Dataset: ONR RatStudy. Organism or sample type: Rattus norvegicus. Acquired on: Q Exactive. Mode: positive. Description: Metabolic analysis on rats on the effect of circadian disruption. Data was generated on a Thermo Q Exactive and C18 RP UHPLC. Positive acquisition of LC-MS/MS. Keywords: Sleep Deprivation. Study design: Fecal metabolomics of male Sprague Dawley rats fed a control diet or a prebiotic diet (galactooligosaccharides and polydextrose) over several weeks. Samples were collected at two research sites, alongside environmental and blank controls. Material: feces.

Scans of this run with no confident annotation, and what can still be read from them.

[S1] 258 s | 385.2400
[81.0701 / 10 C6H9+; 93.0698 / 9 C7H9+; 95.0857 / 11 C7H11+; 97.0648 / 8 C6H9O+; 105.0695 / 5 C8H9+; 109.1010 / 8 C8H13+; 119.0854 / 7 C9H11+; 121.1011 / 7 C9H13+; 133.1011 / 5 C10H13+; 143.0855 / 7 C11H11+; 145.1015 / 9 C11H13+; 147.1164 / 6 C11H15+; 149.0959 / 6 C10H13O+; 157.1013 / 8 C12H13+; 159.1171 / 9 C12H15+; 171.1166 / 9 C13H15+; 173.0969 / 12 C12H13O+; 183.1169 / 6 C14H15+; 185.1327 / 6 C14H17+; 197.1317 / 5 C15H17+ (C9H16O4 lost); 201.1280 / 9 C14H17O+ (C10H16O3 lost); 209.1324 / 5 C16H17+ (C8H16O4 lost); 227.1442 / 8 C16H19O+ (C8H14O3 lost); 229.1581 / 6 C16H21O+ (C8H12O3 lost); 266.1658 / 5 C19H22O+•; 267.1735 / 5 C19H23O+ (C5H10O3 lost); 281.1888 / 6 C20H25O+ (C4H8O3 lost); 309.1829 / 6; 321.2209 / 17 C23H29O+ (CH2O2 + H2O lost); 322.2249 / 5; 339.2323 / 11 C23H31O2+ (CH2O2 lost); 349.2163 / 14 C24H29O2+ (2 H2O lost); 350.2198 / 5; 367.2267 / 52 C24H31O3+ (H2O lost); 368.2294 / 16; 385.2370 / 100 C24H33O4+ (precursor)]
Annotation: Ion formula probably C24H33O4+. A better scan would help confirm this. Confidence 0.86.
Chance of each structure for C24H32O4 [M+H]+: 20% CC(CCC(=O)O)C1CCC2C3C=CC4=CC(=O)CCC4(C)C3CC(=O)C12C | 8% CC12CCC3C(CCC4=CC(=O)CCC43C)C1=CCC2C(C=O)CCC(=O)O | 72% other

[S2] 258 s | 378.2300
[57.0704 / 6 C4H9+; 67.0546 / 18 C5H7+; 69.0702 / 7 C5H9+; 80.0497 / 5; 81.0701 / 30 C6H9+; 93.0700 / 13 C7H9+; 95.0857 / 35 C7H11+; 96.0891 / 5; 105.0696 / 7 C8H9+; 107.0856 / 19 C8H11+; 109.1014 / 25 C8H13+; 117.0700 / 7 C9H9+; 119.0855 / 7 C9H11+; 121.1013 / 18 C9H13+; 131.0858 / 6 C10H11+; 133.1012 / 14 C10H13+; 135.1169 / 8 C10H15+; 147.1169 / 6 C11H15+; 149.0960 / 19 C10H13O+; 159.1164 / 12 C12H15+; 165.0907 / 6 C10H13O2+; 173.1322 / 6 C13H17+; 187.1473 / 7 C14H19+ (C4H17NO5S lost); 248.2358 / 29; 255.2107 / 6; 278.2481 / 42 C18H32NO+ (H4O4S lost); 279.2307 / 6 C18H31O2+ (H5NO3S lost); 291.2328 / 7; 296.2581 / 100 C18H34NO2+ (H2O3S lost); 297.2620 / 20; 336.2605 / 14; 341.2476 / 5; 359.2198 / 18; 360.2220 / 6; 361.1980 / 5; 378.2318 / 70 C18H36NO5S+ (precursor)]
Annotation: Ion formula probably C18H36NO5S+. A better scan would help confirm this. Confidence 0.77.

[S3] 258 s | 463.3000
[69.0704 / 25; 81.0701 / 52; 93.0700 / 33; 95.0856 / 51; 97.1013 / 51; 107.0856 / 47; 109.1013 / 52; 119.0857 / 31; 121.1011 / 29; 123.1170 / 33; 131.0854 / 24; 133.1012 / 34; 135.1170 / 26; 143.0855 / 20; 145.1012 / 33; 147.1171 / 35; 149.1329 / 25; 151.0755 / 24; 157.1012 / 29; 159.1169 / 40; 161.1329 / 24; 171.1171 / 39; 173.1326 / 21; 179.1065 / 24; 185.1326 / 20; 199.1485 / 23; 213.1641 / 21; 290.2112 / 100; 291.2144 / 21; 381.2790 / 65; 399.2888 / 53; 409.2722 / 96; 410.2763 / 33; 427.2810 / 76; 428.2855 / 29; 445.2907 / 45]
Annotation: Losses from the precursor: H2O to 445.2907, 2 H2O to 427.2810. Fragments with one fitting formula: 173.1326 C13H17+, 171.1171 C13H15+, 161.1329 C12H17+, 159.1169 C12H15+, 157.1012 C12H13+, 149.1329 C11H17+, 147.1171 C11H15+, 145.1012 C11H13+, 143.0855 C11H11+, 135.1170 C10H15+, 133.1012 C10H13+, 131.0854 C10H11+, 123.1170 C9H15+, 121.1011 C9H13+, 119.0857 C9H11+, 109.1013 C8H13+, 107.0856 C8H11+, 97.1013 C7H13+, 95.0856 C7H11+, 93.0700 C7H9+, 81.0701 C6H9+, 69.0704 C5H9+.

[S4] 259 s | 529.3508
[69.0703 / 2 C5H9+; 81.0701 / 3 C6H9+; 85.0652 / 2 C5H9O+; 95.0859 / 5 C7H11+; 97.0647 / 1 C6H9O+; 99.0805 / 2 C6H11O+; 105.0693 / 2 C8H9+; 107.0857 / 4 C8H11+; 109.1013 / 6 C8H13+; 119.0860 / 2 C9H11+; 121.1010 / 2 C9H13+; 123.0806 / 1 C8H11O+; 123.1165 / 2 C9H15+; 133.1008 / 2 C10H13+; 135.1172 / 2 C10H15+; 145.1010 / 1 C11H13+; 149.0962 / 2 C10H13O+; 159.1168 / 2 C12H15+; 165.0915 / 2 C10H13O2+; 189.0896 / 2 C10H14NaO2+; 191.1050 / 4 C10H16NaO2+; 197.0790 / 3 C8H14NaO4+; 257.1534 / 2 C17H21O2+; 275.1645 / 3 C17H23O3+; 345.2419 / 4; 355.1875 / 14 C20H28NaO4+ (C10H22O2 lost); 356.1924 / 4; 361.2361 / 6; 377.2295 / 5 C20H34NaO5+ (C10H16O lost); 411.1999 / 2; 439.3209 / 1; 447.2210 / 2; 458.3319 / 1; 511.3388 / 5 C30H48NaO5+ (H2O lost); 512.3450 / 2; 529.3511 / 100 C30H50NaO6+ (precursor)]
Annotation: Likely formula C30H50O6 ([M+Na]+, ion C30H50NaO6+). Confidence 0.89.

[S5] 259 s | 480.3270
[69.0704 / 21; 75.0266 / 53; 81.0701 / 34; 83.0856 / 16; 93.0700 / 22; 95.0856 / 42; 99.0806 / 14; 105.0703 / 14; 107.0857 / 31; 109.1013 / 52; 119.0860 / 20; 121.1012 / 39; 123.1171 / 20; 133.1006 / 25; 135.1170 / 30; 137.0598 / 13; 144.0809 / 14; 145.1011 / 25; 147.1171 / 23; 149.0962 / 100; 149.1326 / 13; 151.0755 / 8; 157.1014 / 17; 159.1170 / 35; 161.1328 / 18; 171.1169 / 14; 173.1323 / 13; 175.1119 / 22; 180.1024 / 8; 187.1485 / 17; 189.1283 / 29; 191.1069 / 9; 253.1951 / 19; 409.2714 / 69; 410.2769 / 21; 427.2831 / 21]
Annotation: Fragments with one fitting formula: 173.1323 C13H17+, 171.1169 C13H15+, 161.1328 C12H17+, 159.1170 C12H15+, 157.1014 C12H13+, 149.1326 C11H17+, 147.1171 C11H15+, 145.1011 C11H13+, 144.0809 C10H10N+, 135.1170 C10H15+, 133.1006 C10H13+, 123.1171 C9H15+, 121.1012 C9H13+, 119.0860 C9H11+, 109.1013 C8H13+, 107.0857 C8H11+, 105.0703 C8H9+, 95.0856 C7H11+, 93.0700 C7H9+, 83.0856 C6H11+, 81.0701 C6H9+, 69.0704 C5H9+.

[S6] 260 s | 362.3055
[57.0704 / 12 C4H9+; 58.0656 / 17 C3H8N+; 81.0703 / 4 C6H9+; 91.0543 / 44 C7H7+; 92.0576 / 2; 95.0854 / 4 C7H11+; 107.0856 / 3 C8H11+; 109.1012 / 4 C8H13+; 119.0854 / 3 C9H11+; 121.1011 / 3 C9H13+; 123.1172 / 2 C9H15+; 133.1011 / 4 C10H13+; 137.0597 / 2 C8H9O2+; 145.1012 / 2 C11H13+; 149.0235 / 11; 165.0907 / 3 C10H13O2+ (C13H27N lost); 167.0703 / 3; 179.0706 / 11; 255.2108 / 5; 256.2135 / 3; 270.2424 / 26 C16H32NO2+ (C7H8 lost); 271.2454 / 4; 275.1998 / 4 C18H27O2+ (C5H13N lost); 301.2154 / 10; 302.2180 / 3; 345.2417 / 2; 362.3058 / 100 C23H40NO2+ (precursor)]
Annotation: [M]+ of C23H40NO2; probably C[N+](C)(CCCCCCCCCCCCCC(=O)O)Cc1ccccc1 or a near isomer. Likely class: Benzene and substituted derivatives. Confidence 0.74.
Chance of each structure for C23H40NO2 [M]+: 74% C[N+](C)(CCCCCCCCCCCCCC(=O)O)Cc1ccccc1 | 26% other

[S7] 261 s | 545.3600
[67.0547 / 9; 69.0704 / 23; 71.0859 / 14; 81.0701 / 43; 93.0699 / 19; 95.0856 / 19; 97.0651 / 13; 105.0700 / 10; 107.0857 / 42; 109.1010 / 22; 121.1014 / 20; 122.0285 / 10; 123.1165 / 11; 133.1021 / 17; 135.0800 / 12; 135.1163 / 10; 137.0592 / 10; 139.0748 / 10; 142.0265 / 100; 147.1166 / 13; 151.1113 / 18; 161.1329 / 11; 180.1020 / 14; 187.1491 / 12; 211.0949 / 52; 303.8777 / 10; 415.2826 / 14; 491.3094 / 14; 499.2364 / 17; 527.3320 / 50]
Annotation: Fragments with one fitting formula: 161.1329 C12H17+, 147.1166 C11H15+, 135.1163 C10H15+, 133.1021 C10H13+, 123.1165 C9H15+, 121.1014 C9H13+, 109.1010 C8H13+, 107.0857 C8H11+, 105.0700 C8H9+, 97.0651 C6H9O+, 95.0856 C7H11+, 93.0699 C7H9+, 81.0701 C6H9+, 71.0859 C5H11+, 69.0704 C5H9+, 67.0547 C5H7+.

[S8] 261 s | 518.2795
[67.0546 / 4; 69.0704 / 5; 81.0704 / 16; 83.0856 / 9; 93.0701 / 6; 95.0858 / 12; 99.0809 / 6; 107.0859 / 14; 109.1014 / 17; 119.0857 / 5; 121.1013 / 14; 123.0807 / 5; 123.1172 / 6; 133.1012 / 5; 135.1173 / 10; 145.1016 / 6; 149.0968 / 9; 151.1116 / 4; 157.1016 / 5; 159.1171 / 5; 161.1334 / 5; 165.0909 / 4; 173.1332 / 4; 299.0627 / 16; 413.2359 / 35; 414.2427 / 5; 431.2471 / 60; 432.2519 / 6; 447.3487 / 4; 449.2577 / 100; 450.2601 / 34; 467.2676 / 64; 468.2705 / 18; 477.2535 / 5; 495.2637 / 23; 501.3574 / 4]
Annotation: Candidate ion formulas, none certain: C25H44NO8S+ (90% of fragment height). Fragments with one fitting formula: 149.0968 C10H13O+, 145.1016 C11H13+, 135.1173 C10H15+, 133.1012 C10H13+, 123.1172 C9H15+, 121.1013 C9H13+, 119.0857 C9H11+, 109.1014 C8H13+, 107.0859 C8H11+, 99.0809 C6H11O+, 95.0858 C7H11+, 93.0701 C7H9+, 83.0856 C6H11+, 81.0704 C6H9+, 69.0704 C5H9+.

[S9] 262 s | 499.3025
[67.0546 / 1 C5H7+; 69.0702 / 2 C5H9+; 81.0701 / 3 C6H9+; 83.0855 / 2 C6H11+; 85.0652 / 1 C5H9O+; 93.0702 / 2 C7H9+; 95.0857 / 5 C7H11+; 97.0648 / 1 C6H9O+; 99.0804 / 1 C6H11O+; 105.0701 / 1 C8H9+; 107.0857 / 1 C8H11+; 109.1012 / 5 C8H13+; 119.0853 / 1 C9H11+; 121.1011 / 2 C9H13+; 123.1170 / 1 C9H15+; 131.0857 / 1 C10H11+; 135.1169 / 1 C10H15+; 145.1009 / 1 C11H13+; 147.1170 / 1 C11H15+; 149.0961 / 5 C10H13O+; 150.0999 / 1; 159.1168 / 1 C12H15+; 161.1328 / 1 C12H17+; 169.1009 / 1 C13H13+; 173.1324 / 1 C13H17+; 175.1113 / 1 C12H15O+; 180.1019 / 3; 193.1227 / 1 C12H17O2+; 225.1651 / 1 C17H21+; 277.2189 / 1; 293.2108 / 1 C18H29O3+; 427.3235 / 1; 428.3277 / 1; 481.2918 / 15 C28H42NaO5+ (H2O lost); 482.2941 / 3; 499.3026 / 100 C28H44NaO6+ (precursor)]
Annotation: Likely formula C28H44O6 ([M+Na]+, ion C28H44NaO6+). Confidence 0.86.

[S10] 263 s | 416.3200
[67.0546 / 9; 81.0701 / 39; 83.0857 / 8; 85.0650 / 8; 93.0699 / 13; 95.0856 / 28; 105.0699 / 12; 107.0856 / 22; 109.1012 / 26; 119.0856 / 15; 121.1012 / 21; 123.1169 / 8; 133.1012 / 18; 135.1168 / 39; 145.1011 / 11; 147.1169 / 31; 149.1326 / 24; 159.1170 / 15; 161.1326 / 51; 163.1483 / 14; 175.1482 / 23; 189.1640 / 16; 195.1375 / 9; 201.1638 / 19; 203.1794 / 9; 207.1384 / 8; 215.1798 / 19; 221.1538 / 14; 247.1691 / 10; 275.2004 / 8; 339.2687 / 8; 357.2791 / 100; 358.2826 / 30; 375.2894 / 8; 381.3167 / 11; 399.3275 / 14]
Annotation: Fragments with one fitting formula: 163.1483 C12H19+, 161.1326 C12H17+, 159.1170 C12H15+, 149.1326 C11H17+, 147.1169 C11H15+, 145.1011 C11H13+, 135.1168 C10H15+, 133.1012 C10H13+, 123.1169 C9H15+, 121.1012 C9H13+, 119.0856 C9H11+, 109.1012 C8H13+, 107.0856 C8H11+, 105.0699 C8H9+, 95.0856 C7H11+, 93.0699 C7H9+, 83.0857 C6H11+, 81.0701 C6H9+, 67.0546 C5H7+.

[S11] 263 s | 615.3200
[59.0497 / 3; 136.1120 / 5 C9H14N+; 146.0577 / 32 C7H9NNaO+; 168.1020 / 20 C9H14NO2+; 180.0479 / 13; 180.1022 / 12 C10H14NO2+; 188.0681 / 4 C9H11NNaO2+; 190.0473 / 13 C8H9NNaO3+; 190.0842 / 4; 198.0582 / 16; 202.0839 / 89 C10H13NNaO2+; 203.0870 / 8; 257.2115 / 3; 269.1624 / 14; 281.1630 / 14 C16H22N2NaO+; 293.1861 / 19; 311.1357 / 21; 313.1516 / 41; 314.1541 / 3; 315.1687 / 4; 323.1389 / 4; 323.1728 / 25; 324.1761 / 4; 325.1522 / 24; 357.1423 / 100 C17H22N2NaO5+; 358.1464 / 15; 369.1424 / 71 C18H22N2NaO5+; 370.1443 / 14; 615.3125 / 22 C33H44N4NaO6+ (precursor)]
Annotation: Likely formula C33H44N4O6 ([M+Na]+, ion C33H44N4NaO6+). Likely class: Tetrapyrroles and derivatives. Confidence 0.78.
Chance of each structure for C33H44N4O6 [M+Na]+: 23% C=CC1=C(C)C(Cc2[nH]c(CC3=C(CCC(=O)O)C(C)C(=CC4NC(=O)C(C)C4CC)N3)c(CCC(=O)O)c2C)NC1=O | 77% other

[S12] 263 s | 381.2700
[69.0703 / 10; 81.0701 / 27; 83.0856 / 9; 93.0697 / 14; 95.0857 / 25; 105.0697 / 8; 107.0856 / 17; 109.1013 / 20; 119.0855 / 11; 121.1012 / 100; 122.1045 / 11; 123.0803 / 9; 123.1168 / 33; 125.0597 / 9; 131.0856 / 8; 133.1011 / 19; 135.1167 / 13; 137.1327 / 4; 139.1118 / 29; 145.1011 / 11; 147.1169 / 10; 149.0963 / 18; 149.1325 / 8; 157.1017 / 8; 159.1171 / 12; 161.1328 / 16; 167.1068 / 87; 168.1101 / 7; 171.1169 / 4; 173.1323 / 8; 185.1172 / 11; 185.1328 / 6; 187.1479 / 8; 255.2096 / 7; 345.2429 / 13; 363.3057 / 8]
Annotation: Fragments with one fitting formula: 173.1323 C13H17+, 161.1328 C12H17+, 159.1171 C12H15+, 157.1017 C12H13+, 149.1325 C11H17+, 147.1169 C11H15+, 145.1011 C11H13+, 135.1167 C10H15+, 133.1011 C10H13+, 131.0856 C10H11+, 123.1168 C9H15+, 121.1012 C9H13+, 119.0855 C9H11+, 109.1013 C8H13+, 107.0856 C8H11+, 105.0697 C8H9+, 95.0857 C7H11+, 93.0697 C7H9+, 83.0856 C6H11+, 81.0701 C6H9+, 69.0703 C5H9+.

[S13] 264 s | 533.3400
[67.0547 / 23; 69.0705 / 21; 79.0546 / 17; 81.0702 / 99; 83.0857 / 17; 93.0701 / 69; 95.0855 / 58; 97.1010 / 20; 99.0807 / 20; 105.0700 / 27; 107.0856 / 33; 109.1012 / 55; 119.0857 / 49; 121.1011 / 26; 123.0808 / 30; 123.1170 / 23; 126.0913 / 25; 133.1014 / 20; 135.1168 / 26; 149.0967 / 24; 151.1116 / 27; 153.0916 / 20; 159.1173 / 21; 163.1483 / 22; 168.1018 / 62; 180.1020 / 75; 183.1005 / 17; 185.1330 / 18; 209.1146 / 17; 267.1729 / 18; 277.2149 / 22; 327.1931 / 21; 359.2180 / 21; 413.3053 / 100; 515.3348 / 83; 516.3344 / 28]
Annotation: Fragments with one fitting formula: 163.1483 C12H19+, 159.1173 C12H15+, 149.0967 C10H13O+, 135.1168 C10H15+, 133.1014 C10H13+, 123.1170 C9H15+, 123.0808 C8H11O+, 121.1011 C9H13+, 119.0857 C9H11+, 109.1012 C8H13+, 107.0856 C8H11+, 105.0700 C8H9+, 97.1010 C7H13+, 95.0855 C7H11+, 93.0701 C7H9+, 83.0857 C6H11+, 81.0702 C6H9+, 79.0546 C6H7+, 69.0705 C5H9+, 67.0547 C5H7+.

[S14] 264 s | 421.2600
[57.0704 / 5 C4H9+; 67.0546 / 6 C5H7+; 69.0702 / 5 C5H9+; 71.0859 / 6 C5H11+; 81.0701 / 13 C6H9+; 93.0701 / 14 C7H9+; 95.0856 / 56 C7H11+; 96.0890 / 5; 105.0698 / 6 C8H9+; 107.0856 / 10 C8H11+; 109.1014 / 10 C8H13+; 119.0857 / 6 C9H11+; 121.1012 / 9 C9H13+; 123.0804 / 6 C8H11O+; 133.1010 / 7 C10H13+; 135.0806 / 10 C9H11O+; 135.1168 / 8 C10H15+; 139.0755 / 11 C8H11O2+; 145.1011 / 7 C11H13+; 157.1013 / 7 C12H13+; 159.1173 / 9 C12H15+; 161.1327 / 5 C12H17+; 171.1169 / 5 C13H15+; 185.1325 / 6 C14H17+; 199.1486 / 14 C15H19+; 201.1637 / 14 C15H21+; 223.1324 / 11 C13H19O3+ (C11H18O3 lost); 293.2258 / 7 C22H29+ (C2H8O6 lost); 321.2203 / 19 C23H29O+ (CH8O5 lost); 339.2323 / 100 C23H31O2+ (CH6O4 lost); 340.2359 / 27; 357.2429 / 64 C23H33O3+ (CH2O2 + H2O lost); 358.2462 / 18; 375.2539 / 12 C23H35O4+ (CH2O2 lost); 403.2511 / 8; 421.2625 / 17 C24H37O6+ (precursor)]
Annotation: Likely formula C24H36O6 ([M+H]+, ion C24H37O6+). Likely class: Steroids and steroid derivatives. Confidence 0.87.

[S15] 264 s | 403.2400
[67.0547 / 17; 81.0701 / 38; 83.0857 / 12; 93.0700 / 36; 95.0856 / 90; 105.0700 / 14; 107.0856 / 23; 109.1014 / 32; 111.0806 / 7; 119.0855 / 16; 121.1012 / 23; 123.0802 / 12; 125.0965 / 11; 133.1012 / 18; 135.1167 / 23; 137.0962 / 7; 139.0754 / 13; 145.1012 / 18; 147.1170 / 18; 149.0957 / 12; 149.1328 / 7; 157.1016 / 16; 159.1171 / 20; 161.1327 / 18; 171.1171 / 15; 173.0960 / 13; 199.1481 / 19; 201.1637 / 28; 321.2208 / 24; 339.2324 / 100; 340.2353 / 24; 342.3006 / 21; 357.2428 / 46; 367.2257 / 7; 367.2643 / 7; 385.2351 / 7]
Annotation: Candidate ion formulas, none certain: C24H36O3P+ (91% of fragment height). Fragments with one fitting formula: 171.1171 C13H15+, 161.1327 C12H17+, 159.1171 C12H15+, 157.1016 C12H13+, 149.1328 C11H17+, 147.1170 C11H15+, 145.1012 C11H13+, 135.1167 C10H15+, 133.1012 C10H13+, 125.0965 C8H13O+, 121.1012 C9H13+, 119.0855 C9H11+, 109.1014 C8H13+, 107.0856 C8H11+, 105.0700 C8H9+, 95.0856 C7H11+, 93.0700 C7H9+, 83.0857 C6H11+, 81.0701 C6H9+, 67.0547 C5H7+.
